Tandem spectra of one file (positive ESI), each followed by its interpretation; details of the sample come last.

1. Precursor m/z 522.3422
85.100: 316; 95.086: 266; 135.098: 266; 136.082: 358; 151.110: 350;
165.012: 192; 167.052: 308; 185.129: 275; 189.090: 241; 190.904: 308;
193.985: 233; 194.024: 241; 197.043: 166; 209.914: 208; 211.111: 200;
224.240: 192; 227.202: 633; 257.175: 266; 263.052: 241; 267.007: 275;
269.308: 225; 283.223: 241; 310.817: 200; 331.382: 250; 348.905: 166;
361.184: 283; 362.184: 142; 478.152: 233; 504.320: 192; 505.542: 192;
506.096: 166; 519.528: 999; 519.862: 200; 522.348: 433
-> Fragments with one fitting formula: 95.086 C7H11+, 85.100 C6H13+. No formula scored well. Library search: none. RT 8.8 min.

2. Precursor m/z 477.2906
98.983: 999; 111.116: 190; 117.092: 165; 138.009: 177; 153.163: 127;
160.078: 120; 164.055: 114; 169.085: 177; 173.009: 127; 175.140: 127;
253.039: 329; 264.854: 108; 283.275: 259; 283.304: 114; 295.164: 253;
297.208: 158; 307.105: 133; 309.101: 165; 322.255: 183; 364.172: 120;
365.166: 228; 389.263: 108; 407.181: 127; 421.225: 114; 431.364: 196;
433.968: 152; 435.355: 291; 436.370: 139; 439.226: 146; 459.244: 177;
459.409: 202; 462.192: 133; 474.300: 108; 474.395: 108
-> Neutral losses: C4H8 to 421.225. Fragments with one fitting formula: 153.163 C11H21+, 111.116 C8H15+. No formula scored well. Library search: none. RT 8.9 min.

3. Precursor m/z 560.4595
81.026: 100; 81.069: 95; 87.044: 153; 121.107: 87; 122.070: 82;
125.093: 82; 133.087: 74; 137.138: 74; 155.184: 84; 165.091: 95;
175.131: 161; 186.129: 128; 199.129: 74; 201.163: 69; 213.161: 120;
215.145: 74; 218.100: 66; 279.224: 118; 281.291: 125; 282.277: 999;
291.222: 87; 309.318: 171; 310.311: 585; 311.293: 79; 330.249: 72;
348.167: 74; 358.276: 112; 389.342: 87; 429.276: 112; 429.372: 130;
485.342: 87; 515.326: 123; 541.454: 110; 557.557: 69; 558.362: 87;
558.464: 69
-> Fragments with one fitting formula: 122.070 C6H8N3+, 87.044 C4H7O2+, 81.069 C6H9+. No formula scored well. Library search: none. RT 9.0 min.

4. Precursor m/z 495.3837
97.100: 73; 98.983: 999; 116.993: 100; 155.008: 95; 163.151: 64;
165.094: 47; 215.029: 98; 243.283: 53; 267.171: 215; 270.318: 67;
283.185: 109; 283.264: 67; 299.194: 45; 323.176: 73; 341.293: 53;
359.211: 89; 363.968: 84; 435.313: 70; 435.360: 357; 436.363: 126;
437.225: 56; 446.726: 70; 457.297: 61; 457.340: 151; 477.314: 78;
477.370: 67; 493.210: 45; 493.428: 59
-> Neutral losses: C2H4O2 to 435.360. Fragments with one fitting formula: 97.100 C7H13+. No formula scored well. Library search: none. RT 9.0 min.

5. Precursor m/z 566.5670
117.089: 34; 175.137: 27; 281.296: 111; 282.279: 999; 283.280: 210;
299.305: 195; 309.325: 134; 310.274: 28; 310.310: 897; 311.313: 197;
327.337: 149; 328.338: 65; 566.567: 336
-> [M+H]+ of C36H72N2O2; probably N-[2-(hexadecanoylamino)ethyl]octadecanamide, CCCCCCCCCCCCCCCCCC(=O)NCCNC(=O)CCCCCCCCCCCCCCC or a near isomer. Likely class: Fatty Acyls. What was isolated is the M+1 isotope of that ion. Estimated probability 0.72. RT 9.1 min.

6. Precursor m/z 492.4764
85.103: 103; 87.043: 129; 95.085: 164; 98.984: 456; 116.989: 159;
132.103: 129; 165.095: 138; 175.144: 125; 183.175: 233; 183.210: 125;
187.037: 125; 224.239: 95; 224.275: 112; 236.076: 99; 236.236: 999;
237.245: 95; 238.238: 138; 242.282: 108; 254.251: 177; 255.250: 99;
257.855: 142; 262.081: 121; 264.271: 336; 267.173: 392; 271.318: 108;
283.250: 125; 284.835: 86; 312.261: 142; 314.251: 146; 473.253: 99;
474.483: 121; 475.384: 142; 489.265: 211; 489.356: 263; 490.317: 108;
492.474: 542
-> Ion formula probably C32H62NO2+. RT 9.3 min.

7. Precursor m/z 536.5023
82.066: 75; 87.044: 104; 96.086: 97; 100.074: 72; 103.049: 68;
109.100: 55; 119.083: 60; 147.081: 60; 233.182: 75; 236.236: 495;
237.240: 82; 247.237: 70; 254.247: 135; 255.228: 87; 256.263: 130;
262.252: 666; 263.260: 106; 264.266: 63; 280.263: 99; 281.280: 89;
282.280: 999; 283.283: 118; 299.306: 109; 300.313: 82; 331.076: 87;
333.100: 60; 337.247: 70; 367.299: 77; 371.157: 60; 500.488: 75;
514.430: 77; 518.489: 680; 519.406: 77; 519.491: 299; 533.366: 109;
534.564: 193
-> Ion formula C34H66NO3+; adduct and structure open. Likely class: Sphingolipids. Estimated probability 0.98. RT 9.4 min.
Peak assignments: 518.489 = C34H64NO2+ loss of H2O | 280.263 = C18H34NO+ | 262.252 = C18H32N+ | 256.263 = C16H34NO+ | 254.247 = C16H32NO+ | 236.236 = C16H30N+ | 87.044 = C4H7O2+

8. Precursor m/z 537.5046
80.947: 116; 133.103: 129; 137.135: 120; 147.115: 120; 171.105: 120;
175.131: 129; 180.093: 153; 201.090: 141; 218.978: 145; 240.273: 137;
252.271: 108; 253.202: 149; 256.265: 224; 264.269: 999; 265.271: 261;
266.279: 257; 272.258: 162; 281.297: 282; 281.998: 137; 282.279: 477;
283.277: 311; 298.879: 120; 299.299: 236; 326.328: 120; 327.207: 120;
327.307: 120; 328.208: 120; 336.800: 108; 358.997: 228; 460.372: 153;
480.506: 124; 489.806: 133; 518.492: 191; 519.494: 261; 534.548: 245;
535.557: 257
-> Ion formula probably C34H66NO3+. What was isolated is the M+1 isotope of that ion. RT 9.5 min.

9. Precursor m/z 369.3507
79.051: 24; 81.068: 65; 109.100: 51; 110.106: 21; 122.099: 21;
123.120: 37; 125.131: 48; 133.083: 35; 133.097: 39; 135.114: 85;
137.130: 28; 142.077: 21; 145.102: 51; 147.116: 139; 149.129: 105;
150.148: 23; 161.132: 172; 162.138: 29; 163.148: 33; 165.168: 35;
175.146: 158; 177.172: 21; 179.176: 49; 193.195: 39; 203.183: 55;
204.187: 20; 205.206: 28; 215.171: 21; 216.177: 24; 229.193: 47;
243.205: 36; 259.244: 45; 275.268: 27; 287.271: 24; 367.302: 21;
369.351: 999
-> Ion formula C27H45+; adduct and structure open. RT 9.6 min.

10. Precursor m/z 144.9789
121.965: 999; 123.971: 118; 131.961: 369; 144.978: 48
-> Likely inorganic or metal-containing ion. This scan alone may not settle the call. Estimated probability 0.78. RT 9.7 min.

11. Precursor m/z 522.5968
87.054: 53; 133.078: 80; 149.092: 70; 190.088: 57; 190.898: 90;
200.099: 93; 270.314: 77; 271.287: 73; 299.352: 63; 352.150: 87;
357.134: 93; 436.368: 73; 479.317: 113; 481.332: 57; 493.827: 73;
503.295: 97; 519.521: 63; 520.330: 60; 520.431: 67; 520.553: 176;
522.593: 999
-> Ion formula probably C36H76N+. RT 9.8 min.

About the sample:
Source: Homo sapiens
Instrument: maXis impact HD
Preparation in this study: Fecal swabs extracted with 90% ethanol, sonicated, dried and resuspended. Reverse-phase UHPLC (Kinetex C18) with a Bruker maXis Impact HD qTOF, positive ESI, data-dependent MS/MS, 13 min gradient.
Material: stool (fecal swab)
Extract: 90% ethanol-water
Method: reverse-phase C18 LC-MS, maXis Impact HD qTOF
Data set: American Gut Phase 1 - Metabolomics
